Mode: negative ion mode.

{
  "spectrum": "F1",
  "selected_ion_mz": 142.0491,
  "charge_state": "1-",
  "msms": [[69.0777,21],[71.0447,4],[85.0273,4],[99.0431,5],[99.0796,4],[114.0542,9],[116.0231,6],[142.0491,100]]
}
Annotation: Precursor loses CO to 114.0542, HNCO to 99.0431. Elutes at 9.7 min. Energy setting: 30.

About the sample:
Organism: Homo sapiens
Sample: method: negative mode, HSS T3 reversed phase; material: colorectal cancer cells; time: 72 h pyruvate deprivation; genotype: wild type (negative control shRNA); strain: RKO; treatment: nicotinamide 10 mM for 6 h, then pyruvate deprivation
Dataset: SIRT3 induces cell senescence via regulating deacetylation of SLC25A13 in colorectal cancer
